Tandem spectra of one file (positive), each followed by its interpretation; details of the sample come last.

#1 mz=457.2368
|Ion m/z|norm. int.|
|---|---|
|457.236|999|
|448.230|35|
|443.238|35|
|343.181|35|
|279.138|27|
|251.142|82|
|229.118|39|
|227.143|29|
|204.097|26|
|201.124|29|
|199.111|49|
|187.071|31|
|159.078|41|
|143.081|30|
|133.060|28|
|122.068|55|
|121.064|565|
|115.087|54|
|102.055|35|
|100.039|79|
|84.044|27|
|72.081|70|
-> Tentative composition C19H33N6O7+. The call may need more than this one scan. RT = 7.1 min.
Peak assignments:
- 457.236 = C19H33N6O7+ (precursor)
- 343.181 = C16H27N2O6+
- 279.138 = C8H19N6O5+
- 204.097 = C7H14N3O4+
- 201.124 = C9H17N2O3+
- 199.111 = C14H15O+
- 143.081 = C6H11N2O2+
- 133.060 = C4H9N2O3+
- 121.064 = C8H9O+
- 115.087 = C5H11N2O+
- 102.055 = C4H8NO2+
- 100.039 = C4H6NO2+
- 84.044 = C4H6NO+
- 72.081 = C4H10N+

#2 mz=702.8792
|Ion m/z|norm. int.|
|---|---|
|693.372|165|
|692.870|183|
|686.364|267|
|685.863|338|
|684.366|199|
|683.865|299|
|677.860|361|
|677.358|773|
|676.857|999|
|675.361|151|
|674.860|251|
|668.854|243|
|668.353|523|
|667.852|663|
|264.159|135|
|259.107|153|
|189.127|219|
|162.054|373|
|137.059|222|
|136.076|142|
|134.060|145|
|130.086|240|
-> No formula scored well. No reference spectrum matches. RT = 7.4 min

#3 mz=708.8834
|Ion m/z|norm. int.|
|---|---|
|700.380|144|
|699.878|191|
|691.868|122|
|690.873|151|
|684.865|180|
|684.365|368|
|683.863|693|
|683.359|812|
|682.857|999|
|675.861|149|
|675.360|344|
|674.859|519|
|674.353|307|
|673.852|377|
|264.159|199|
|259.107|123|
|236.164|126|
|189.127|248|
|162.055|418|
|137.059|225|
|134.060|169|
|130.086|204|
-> Neutral losses: H2O to 690.873. No formula scored well. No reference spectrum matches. RT = 7.5 min

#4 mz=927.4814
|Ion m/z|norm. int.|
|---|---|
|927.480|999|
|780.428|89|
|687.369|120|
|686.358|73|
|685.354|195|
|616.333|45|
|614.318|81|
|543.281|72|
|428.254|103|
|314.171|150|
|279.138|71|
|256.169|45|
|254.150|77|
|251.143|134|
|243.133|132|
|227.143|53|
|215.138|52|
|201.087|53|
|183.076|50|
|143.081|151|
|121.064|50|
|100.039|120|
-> Fragments with one fitting formula: 100.039 C4H6NO2+. No formula scored well. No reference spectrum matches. RT = 7.3 min

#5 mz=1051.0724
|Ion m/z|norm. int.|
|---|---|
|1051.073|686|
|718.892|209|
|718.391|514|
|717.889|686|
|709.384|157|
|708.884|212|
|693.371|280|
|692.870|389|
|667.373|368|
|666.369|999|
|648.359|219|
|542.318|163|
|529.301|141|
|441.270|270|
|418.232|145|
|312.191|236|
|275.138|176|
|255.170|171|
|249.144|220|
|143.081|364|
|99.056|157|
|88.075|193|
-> Fragments with one fitting formula: 99.056 C4H7N2O+, 88.075 C4H10NO+. No formula scored well. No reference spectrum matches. RT = 7.1 min

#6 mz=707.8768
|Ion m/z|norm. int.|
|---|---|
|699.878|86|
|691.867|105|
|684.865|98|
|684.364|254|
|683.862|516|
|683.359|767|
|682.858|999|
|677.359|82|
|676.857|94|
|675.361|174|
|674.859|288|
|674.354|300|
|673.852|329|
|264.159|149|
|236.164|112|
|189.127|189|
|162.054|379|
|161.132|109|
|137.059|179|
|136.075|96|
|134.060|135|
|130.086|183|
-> Fragments with one fitting formula: 161.132 C12H17+. No formula scored well. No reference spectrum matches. RT = 7.5 min

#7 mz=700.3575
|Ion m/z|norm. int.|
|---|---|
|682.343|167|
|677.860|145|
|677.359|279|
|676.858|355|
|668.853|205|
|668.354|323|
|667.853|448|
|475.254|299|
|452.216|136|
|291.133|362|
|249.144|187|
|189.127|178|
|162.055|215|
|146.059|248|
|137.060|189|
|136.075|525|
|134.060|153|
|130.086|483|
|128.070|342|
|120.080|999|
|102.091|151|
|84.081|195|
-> Neutral losses: H2O to 682.343. Fragments with one fitting formula: 120.080 C8H10N+, 84.081 C5H10N+. Possible markers: 120.080 (phenylalanine immonium), 84.081 (lysine or pipecolate immonium). No formula scored well. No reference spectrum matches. RT = 7.2 min

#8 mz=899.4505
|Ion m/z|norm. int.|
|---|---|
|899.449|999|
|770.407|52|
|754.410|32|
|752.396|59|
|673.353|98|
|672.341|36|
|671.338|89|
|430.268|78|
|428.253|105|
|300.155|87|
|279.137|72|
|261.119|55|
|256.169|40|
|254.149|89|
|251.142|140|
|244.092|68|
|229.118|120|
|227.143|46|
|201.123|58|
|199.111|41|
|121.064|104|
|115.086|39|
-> Neutral losses: C5H7NO3 to 770.407. Fragments with one fitting formula: 115.086 C5H11N2O+. No formula scored well. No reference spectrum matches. RT = 6.9 min

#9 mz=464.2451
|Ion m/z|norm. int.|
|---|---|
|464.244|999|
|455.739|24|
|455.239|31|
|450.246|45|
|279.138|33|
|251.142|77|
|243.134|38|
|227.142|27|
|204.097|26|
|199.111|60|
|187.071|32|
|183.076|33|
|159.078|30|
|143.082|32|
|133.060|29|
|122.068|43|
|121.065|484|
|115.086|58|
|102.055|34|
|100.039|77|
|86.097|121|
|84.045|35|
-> Fragments with one fitting formula: 115.086 C5H11N2O+, 102.055 C4H8NO2+, 100.039 C4H6NO2+, 86.097 C5H12N+, 84.045 C4H6NO+. Possible markers: 86.097 (leucine or isoleucine immonium). No formula scored well. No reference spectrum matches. RT = 7.3 min

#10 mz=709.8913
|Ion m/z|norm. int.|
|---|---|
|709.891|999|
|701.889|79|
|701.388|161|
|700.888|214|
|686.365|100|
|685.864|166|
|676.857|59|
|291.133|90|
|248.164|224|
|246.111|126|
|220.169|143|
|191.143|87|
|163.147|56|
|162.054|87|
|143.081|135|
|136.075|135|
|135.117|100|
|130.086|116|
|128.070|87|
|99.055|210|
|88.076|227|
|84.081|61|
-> Fragments with one fitting formula: 135.117 C10H15+, 99.055 C4H7N2O+, 88.076 C4H10NO+, 84.081 C5H10N+. Possible markers: 84.081 (lysine or pipecolate immonium). No formula scored well. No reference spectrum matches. RT = 7.2 min

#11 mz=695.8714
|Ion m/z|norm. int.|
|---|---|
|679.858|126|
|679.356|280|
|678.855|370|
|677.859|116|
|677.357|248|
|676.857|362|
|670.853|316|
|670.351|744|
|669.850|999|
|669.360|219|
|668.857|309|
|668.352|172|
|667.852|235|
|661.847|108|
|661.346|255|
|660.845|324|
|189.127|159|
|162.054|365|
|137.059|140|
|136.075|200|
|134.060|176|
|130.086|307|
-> Neutral losses: HCN to 668.857. No formula scored well. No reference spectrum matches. RT = 7.4 min

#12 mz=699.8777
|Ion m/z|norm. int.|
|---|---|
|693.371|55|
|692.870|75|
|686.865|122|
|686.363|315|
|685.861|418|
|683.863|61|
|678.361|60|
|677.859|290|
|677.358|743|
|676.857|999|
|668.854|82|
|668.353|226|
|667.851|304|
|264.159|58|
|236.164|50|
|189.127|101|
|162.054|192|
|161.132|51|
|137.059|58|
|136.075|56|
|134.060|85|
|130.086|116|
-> Neutral losses: CH4O to 667.851. Fragments with one fitting formula: 161.132 C12H17+. No formula scored well. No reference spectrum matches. RT = 7.5 min

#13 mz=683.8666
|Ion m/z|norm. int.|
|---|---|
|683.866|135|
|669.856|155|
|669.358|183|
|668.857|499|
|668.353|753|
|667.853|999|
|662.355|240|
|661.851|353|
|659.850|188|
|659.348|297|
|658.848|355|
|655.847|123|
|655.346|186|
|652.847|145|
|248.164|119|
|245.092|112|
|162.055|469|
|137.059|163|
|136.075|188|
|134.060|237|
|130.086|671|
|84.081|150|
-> Fragments with one fitting formula: 84.081 C5H10N+. Possible markers: 84.081 (lysine or pipecolate immonium). No formula scored well. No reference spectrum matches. RT = 7.4 min

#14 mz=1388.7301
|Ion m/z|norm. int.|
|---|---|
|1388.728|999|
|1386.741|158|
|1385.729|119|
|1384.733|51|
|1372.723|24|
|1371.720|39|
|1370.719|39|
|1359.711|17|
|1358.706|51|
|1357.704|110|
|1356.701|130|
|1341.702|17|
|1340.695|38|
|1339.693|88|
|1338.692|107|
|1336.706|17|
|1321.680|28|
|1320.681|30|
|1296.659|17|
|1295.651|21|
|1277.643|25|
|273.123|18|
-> Neutral losses: H2O to 1370.719, CH4O to 1356.701. No formula scored well. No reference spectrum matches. RT = 7.4 min

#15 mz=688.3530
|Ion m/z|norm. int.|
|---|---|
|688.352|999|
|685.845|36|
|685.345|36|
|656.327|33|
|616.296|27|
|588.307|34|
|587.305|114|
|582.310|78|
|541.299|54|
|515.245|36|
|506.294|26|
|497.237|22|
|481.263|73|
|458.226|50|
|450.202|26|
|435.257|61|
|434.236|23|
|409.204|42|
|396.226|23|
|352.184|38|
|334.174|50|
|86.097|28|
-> Neutral losses: CH4O to 656.327. Fragments with one fitting formula: 86.097 C5H12N+. Possible markers: 86.097 (leucine or isoleucine immonium). No formula scored well. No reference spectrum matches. RT = 7.0 min

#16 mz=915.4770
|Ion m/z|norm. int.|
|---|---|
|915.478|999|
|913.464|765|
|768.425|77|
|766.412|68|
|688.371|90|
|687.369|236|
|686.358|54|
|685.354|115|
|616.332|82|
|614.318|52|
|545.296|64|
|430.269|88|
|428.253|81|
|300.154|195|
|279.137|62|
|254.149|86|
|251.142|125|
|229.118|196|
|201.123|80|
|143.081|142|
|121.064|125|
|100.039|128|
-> Fragments with one fitting formula: 100.039 C4H6NO2+. No formula scored well. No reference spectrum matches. RT = 7.0 min

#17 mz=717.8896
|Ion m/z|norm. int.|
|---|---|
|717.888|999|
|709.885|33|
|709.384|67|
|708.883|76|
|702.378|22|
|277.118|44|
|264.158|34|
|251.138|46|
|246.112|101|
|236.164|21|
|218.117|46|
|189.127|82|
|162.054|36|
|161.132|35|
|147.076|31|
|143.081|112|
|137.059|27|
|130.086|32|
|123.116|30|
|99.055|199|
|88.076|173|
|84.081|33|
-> Fragments with one fitting formula: 161.132 C12H17+, 123.116 C9H15+, 99.055 C4H7N2O+, 88.076 C4H10NO+, 84.081 C5H10N+. Possible markers: 84.081 (lysine or pipecolate immonium). No formula scored well. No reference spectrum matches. RT = 7.1 min

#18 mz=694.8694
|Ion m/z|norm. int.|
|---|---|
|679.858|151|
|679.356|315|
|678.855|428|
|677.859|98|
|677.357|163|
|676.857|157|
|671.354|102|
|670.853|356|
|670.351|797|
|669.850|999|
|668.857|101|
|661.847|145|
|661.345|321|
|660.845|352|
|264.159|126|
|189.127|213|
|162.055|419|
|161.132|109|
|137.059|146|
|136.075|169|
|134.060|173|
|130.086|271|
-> Neutral losses: H2O to 676.857. Fragments with one fitting formula: 161.132 C12H17+. No formula scored well. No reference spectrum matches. RT = 7.4 min

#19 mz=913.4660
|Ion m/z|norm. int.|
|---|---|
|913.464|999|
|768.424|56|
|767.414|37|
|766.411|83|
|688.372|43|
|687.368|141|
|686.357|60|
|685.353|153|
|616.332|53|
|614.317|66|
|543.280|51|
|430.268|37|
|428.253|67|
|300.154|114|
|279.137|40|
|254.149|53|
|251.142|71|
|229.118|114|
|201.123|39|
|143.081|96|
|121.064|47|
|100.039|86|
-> Fragments with one fitting formula: 100.039 C4H6NO2+. No formula scored well. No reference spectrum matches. RT = 7.1 min

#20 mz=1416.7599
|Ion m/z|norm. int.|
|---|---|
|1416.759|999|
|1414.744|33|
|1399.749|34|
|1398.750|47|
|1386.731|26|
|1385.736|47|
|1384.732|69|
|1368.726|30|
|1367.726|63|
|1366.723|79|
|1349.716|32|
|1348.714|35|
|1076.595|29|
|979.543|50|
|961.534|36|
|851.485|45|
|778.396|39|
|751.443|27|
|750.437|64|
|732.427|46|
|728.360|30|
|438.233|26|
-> Tentative composition C66H106N13O21+. Likely class: Peptidomimetics. RT = 7.4 min.
Peak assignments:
- 1416.759 = C66H106N13O21+ (precursor)
- 1398.750 = C66H104N13O20+ loss of H2O
- 1384.732 = C65H102N13O20+ loss of CH4O
- 1366.723 = C65H100N13O19+ loss of CH6O2
Ranked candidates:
- CCC(C)C=C(C)C=CC(O)C(C)(O)C(=O)NCC(=O)NC(C(=O)NC(C(=O)NC(C(=O)NC1C(=O)NC(COC)C(=O)NCC(=O)NC(C)C(=O)N(C)C(C(C)O)C(=O)NC(C(OC)c2ccc(O)cc2)C(=O)N2CCCCC2C(=O)OC1C(C)C)C(C)C(C)C(N)=O)C(C)N)C(C)O as [M+H]+ (0.30)
- papuamide C, CC=C(NC(=O)C(NC(=O)CNC(=O)C(C)(O)C(O)C=CC(C)=CC(C)CC)C(C)O)C(=O)NC(C(=O)NC1C(=O)NC(COC)C(=O)NCC(=O)NC(C)C(=O)N(C)C(C(C)O)C(=O)NC(C(OC)c2ccc(O)cc2)C(=O)N2CCCCC2C(=O)OC1C(C)C)C(C)C(C)C(N)=O as [M+NH4]+ (0.11)
- CCC(C)C=C(C)C=CC(O)C(C)(O)C(=O)NCC(=O)NC(C(=O)NC(C(=O)NC(C(=O)NC1C(=O)NC(COC)C(=O)NCC(=O)NC(C)C(=O)N(C)C(C(C)O)C(=O)NC(Cc2ccc(O)c(OC)c2)C(=O)N2CCCCC2C(=O)OC1C(C)C)C(C)C(C)C(N)=O)C(C)N)C(C)O as [M+H]+ (0.05)
- CC=C(NC(=O)C(NC(=O)CNC(=O)C(C)(O)C(O)C=CC(C)=CC(C)CC)C(C)O)C(=O)NC(C(=O)NC1C(=O)NC(COC)C(=O)NCC(=O)NC(C)C(=O)N(C)C(C(C)O)C(=O)NC(Cc2ccc(O)c(OC)c2)C(=O)N2CCCCC2C(=O)OC1C(C)C)C(C)C(C)C(N)=O as [M+NH4]+ (0.04)
- none of these (0.50)

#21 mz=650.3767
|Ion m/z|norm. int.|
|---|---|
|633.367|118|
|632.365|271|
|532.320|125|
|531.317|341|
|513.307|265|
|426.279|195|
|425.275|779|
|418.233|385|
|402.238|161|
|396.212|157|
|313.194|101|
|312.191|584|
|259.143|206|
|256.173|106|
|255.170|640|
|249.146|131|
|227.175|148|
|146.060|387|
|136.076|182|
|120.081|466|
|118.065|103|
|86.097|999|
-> Neutral losses: H2O to 632.365. Fragments with one fitting formula: 120.081 C8H10N+, 118.065 C8H8N+, 86.097 C5H12N+. Possible markers: 120.081 (phenylalanine immonium), 86.097 (leucine or isoleucine immonium). No formula scored well. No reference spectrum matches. RT = 7.3 min

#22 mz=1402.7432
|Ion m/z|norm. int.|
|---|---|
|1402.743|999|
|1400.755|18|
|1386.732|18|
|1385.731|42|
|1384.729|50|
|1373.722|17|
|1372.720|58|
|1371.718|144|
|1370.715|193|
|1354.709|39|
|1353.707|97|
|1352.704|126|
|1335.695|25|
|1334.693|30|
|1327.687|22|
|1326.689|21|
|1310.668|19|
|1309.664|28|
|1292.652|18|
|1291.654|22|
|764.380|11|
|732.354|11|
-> [M+H]+ of C65H103N13O21; a weak lead is papuamide B, CCC(C)C=C(C)C=CC(O)C(C)(O)C(=O)NCC(=O)NC(C(=O)NC(C(=O)NC(C(=O)NC1C(=O)NC(COC)C(=O)NCC(=O)NC(C)C(=O)NC(C(C)O)C(=O)NC(C(OC)c2ccc(O)cc2)C(=O)N2CCCCC2C(=O)OC1C(C)C)C(C)C(C)C(N)=O)C(C)N)C(C)O or something close to it. RT = 7.5 min.
Peak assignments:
- 1402.743 = C65H104N13O21+ (precursor)
- 1384.729 = C65H102N13O20+ loss of H2O
- 1370.715 = C64H100N13O20+ loss of CH4O
- 1335.695 = C61H99N12O21+ loss of C4H5N
- 1309.664 = C62H93N12O19+ loss of C3H11NO2
Ranked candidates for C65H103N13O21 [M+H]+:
- papuamide B, CCC(C)C=C(C)C=CC(O)C(C)(O)C(=O)NCC(=O)NC(C(=O)NC(C(=O)NC(C(=O)NC1C(=O)NC(COC)C(=O)NCC(=O)NC(C)C(=O)NC(C(C)O)C(=O)NC(C(OC)c2ccc(O)cc2)C(=O)N2CCCCC2C(=O)OC1C(C)C)C(C)C(C)C(N)=O)C(C)N)C(C)O (0.45)
- none of these (0.55)

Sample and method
Source: Corallistidae (sponge)
Material: frozen sponge tissue
Extract: dichloromethane-methanol (1:1)
Method: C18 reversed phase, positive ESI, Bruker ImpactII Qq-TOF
Setting: Solomon Islands
Dataset: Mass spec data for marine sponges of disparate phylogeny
